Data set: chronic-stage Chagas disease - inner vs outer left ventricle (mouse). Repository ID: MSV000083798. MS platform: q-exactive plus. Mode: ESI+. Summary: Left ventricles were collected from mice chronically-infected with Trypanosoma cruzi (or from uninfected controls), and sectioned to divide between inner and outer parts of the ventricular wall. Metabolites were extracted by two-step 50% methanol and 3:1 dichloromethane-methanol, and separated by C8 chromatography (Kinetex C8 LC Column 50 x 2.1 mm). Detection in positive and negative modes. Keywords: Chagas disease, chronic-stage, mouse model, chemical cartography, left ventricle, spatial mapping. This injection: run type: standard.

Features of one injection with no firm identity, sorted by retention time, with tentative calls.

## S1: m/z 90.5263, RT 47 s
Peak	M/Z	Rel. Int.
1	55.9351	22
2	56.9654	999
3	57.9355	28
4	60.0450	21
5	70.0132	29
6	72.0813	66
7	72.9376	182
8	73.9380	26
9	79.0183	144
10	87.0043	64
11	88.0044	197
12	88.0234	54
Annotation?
No formula scored well. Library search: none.

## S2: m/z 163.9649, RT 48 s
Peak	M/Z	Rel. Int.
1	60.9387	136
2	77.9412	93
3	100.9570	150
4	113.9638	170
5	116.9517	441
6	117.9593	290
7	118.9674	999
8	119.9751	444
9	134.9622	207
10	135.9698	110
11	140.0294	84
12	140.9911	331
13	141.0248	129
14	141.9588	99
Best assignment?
Reads as inorganic or metal-containing ion. Confidence 0.80.

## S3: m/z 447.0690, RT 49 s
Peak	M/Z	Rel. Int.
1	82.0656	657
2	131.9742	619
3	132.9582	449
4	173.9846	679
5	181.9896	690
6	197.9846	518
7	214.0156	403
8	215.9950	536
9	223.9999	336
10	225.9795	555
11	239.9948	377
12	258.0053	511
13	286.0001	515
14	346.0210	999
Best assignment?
Small ions: 82.0656 C5H8N+. No formula scored well. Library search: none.

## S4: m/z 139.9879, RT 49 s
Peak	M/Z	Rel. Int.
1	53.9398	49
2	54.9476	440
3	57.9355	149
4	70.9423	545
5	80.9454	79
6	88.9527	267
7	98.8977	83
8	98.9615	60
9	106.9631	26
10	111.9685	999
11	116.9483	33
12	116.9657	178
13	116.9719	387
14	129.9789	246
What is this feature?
Reads as inorganic or metal-containing ion. Confidence 0.80.

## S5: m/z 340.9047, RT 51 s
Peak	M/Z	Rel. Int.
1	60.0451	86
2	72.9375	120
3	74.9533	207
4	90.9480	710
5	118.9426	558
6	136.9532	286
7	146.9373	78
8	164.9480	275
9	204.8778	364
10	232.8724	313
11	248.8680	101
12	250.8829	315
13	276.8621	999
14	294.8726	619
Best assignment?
Reads as inorganic or metal-containing ion. Confidence 0.80.

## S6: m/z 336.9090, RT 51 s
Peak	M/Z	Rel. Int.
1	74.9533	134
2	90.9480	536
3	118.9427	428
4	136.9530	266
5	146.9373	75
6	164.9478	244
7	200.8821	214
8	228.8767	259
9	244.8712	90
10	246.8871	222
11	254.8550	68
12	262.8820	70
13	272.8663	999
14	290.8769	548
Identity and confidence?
Reads as inorganic or metal-containing ion. Confidence 0.80.

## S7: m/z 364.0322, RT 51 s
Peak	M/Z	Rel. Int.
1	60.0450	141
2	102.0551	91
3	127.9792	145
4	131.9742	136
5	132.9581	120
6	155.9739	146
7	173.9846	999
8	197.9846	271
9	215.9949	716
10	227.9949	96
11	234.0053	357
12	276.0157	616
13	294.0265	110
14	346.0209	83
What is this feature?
Reads as iron adduct ion (FeC11H18NO9+). Confidence 0.83.

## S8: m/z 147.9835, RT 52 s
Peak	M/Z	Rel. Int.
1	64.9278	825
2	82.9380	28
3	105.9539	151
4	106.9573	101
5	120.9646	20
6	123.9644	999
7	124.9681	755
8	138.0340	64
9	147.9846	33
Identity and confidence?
Reads as inorganic or metal-containing ion. Confidence 0.80.
